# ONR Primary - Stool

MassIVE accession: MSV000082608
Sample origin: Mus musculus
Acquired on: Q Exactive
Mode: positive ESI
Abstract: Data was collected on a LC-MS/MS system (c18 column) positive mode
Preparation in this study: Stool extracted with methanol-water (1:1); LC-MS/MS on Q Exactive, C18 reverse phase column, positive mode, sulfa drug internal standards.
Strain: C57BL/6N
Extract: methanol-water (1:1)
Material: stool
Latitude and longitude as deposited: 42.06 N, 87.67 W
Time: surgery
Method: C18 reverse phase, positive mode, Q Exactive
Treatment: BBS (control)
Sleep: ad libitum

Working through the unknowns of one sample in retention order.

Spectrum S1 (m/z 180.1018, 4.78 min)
dominant [>40%]	180.1018 [C10H14NO2+ (precursor)]
intermediate [10-40%]	56.9652 / 138.0914 [C8H12NO+ loss of C2H2O] / 97.9913 / 120.0809 [C8H10N+ loss of C2H4O2] / 121.0885 [C8H11N+•]
minor [<10%]	116.0018 / 162.0911 [C10H12NO+ loss of H2O] / 81.0699 [C6H9+ loss of C4H5NO2] / 116.9718 / 136.1118 [C9H14N+ loss of CO2] / 161.1324 / 119.0855 [C9H11+ loss of CH3NO2] / 93.0697 [C7H9+ loss of C3H5NO2] / 133.1013 / 95.0854 [C7H11+ loss of C3H3NO2] / 121.1011 [C9H13+ loss of CHNO2] / 67.0545 [C5H7+ loss of C5H7NO2] / 110.0963 [C7H12N+ loss of C3H2O2] / 156.9694 / 107.0858 [C8H11+ loss of C2H3NO2] / 79.0545 [C6H7+ loss of C4H7NO2]
Identity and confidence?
The ion is C10H14NO2+.

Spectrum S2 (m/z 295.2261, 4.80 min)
dominant [>40%]	295.2262 [C18H31O3+ (precursor)] / 277.2155 [C18H29O2+ loss of H2O] / 71.0858 [C5H11+] / 81.0700 [C6H9+] / 99.0804 [C6H11O+ loss of C12H20O2] / 67.0545 [C5H7+]
intermediate [10-40%]	95.0854 [C7H11+] / 93.0699 [C7H9+] / 125.0960 [C8H13O+ loss of C10H18O2] / 97.1012 [C7H13+ loss of C11H18O3] / 107.0855 [C8H11+ loss of C10H20O3] / 109.1011 [C8H13+ loss of C10H18O3] / 83.0856 [C6H11+] / 151.1115 [C10H15O+ loss of C8H16O2] / 79.0544 [C6H7+] / 121.1011 [C9H13+ loss of C9H18O3] / 55.0547 [C4H7+] / 189.1121 / 69.0701 [C5H9+] / 163.1113 [C11H15O+ loss of C7H16O2] / 135.1167 [C10H15+ loss of C8H16O3] / 133.1012 [C10H13+ loss of C8H18O3]
What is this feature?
C18H31O3+; most likely C18H30O3 as [M+H]+. No structure assigned. Class: Fatty Acyls.

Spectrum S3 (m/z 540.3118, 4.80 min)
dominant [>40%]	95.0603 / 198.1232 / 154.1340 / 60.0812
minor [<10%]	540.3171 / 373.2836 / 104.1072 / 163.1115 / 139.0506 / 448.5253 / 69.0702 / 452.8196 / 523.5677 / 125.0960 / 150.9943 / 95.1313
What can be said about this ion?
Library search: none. No formula scored well. Fragments with one fitting formula: 163.1115 C11H15O+, 154.1340 C8H16N3+, 139.0506 C6H7N2O2+, 104.1072 C5H14NO+, 95.0603 C5H7N2+, 69.0702 C5H9+, 60.0812 C3H10N+.

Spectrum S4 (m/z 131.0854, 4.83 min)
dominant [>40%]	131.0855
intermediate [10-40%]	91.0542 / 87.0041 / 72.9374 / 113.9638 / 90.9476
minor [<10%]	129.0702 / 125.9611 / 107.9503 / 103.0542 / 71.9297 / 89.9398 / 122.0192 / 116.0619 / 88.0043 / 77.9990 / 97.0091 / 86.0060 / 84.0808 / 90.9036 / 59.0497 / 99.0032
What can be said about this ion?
Ion formula probably C10H11+.

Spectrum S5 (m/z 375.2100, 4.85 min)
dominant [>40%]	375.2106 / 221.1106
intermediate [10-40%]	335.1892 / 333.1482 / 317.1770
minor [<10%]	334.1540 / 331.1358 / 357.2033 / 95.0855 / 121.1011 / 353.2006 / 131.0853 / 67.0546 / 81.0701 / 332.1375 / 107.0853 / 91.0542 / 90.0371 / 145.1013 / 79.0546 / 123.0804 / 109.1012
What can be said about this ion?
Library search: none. No formula scored well. Fragments with one fitting formula: 131.0853 C10H11+, 121.1011 C9H13+, 107.0853 C8H11+, 95.0855 C7H11+, 91.0542 C7H7+, 81.0701 C6H9+, 67.0546 C5H7+.

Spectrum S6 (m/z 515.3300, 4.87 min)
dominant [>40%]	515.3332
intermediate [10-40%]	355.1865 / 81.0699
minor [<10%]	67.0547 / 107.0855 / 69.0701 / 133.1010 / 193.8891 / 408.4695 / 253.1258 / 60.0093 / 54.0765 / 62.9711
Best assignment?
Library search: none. No formula scored well. Fragments with one fitting formula: 133.1010 C10H13+, 107.0855 C8H11+, 81.0699 C6H9+, 69.0701 C5H9+, 67.0547 C5H7+.

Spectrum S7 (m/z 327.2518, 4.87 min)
dominant [>40%]	298.1310 / 268.1200
intermediate [10-40%]	95.0855 [C7H11+] / 93.0698 [C7H9+] / 81.0699 [C6H9+] / 99.0804 [C6H11O+] / 109.1011 [C8H13+] / 137.0958 [C9H13O+ loss of C10H22O3] / 119.0854 [C9H11+] / 107.0856 [C8H11+] / 67.0545 [C5H7+] / 135.1169 [C10H15+ loss of C9H20O4] / 69.0701 [C5H9+] / 295.2254 [C18H31O3+ loss of CH4O] / 97.1011 [C7H13+] / 71.0857 [C5H11+] / 105.0699 [C8H9+] / 125.0961 [C8H13O+] / 131.0855 [C10H11+ loss of C9H24O4] / 83.0856 [C6H11+] / 238.1091
minor [<10%]	121.1012 [C9H13+]
Best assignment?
C19H35O4+; most likely C19H34O4 as [M+H]+. No structure assigned.

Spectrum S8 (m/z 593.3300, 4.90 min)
dominant [>40%]	315.1113 [C20H15N2O2+] / 251.0955 / 122.0712 [C6H8N3+] / 269.1055 [C16H15NO3+•] / 139.0976 [C6H11N4+] / 180.1018 [C10H14NO2+] / 593.3279 [C33H45N4O6+ (precursor)]
intermediate [10-40%]	167.0925 [C7H11N4O+] / 95.0854 [C7H11+] / 81.0700 [C6H9+] / 210.0700 / 131.0163 / 301.1526 [C14H23NO6+•]
minor [<10%]	67.0546 [C5H7+] / 220.0778 / 344.1683 / 109.1008 [C8H13+] / 303.1711 [C17H23N2O3+] / 297.1002 / 133.1012 [C10H13+] / 95.0910 / 251.9460
Best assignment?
Ion formula probably C33H45N4O6+. A better scan would help confirm this.
Structure candidates for C33H44N4O6 [M+H]+, most likely first: 0.37 Urobilinogen, CCC1=C(C)C(Cc2[nH]c(Cc3[nH]c(CC4NC(=O)C(C)=C4CC)c(C)c3CCC(=O)O)c(CCC(=O)O)c2C)NC1=O; 0.03 CCC1=C(C)C(Cc2[nH]c(Cc3[nH]c(CC4NC(=O)C(CC)=C4C)c(C)c3CCC(=O)O)c(CCC(=O)O)c2C)NC1=O; 0.60 none of these
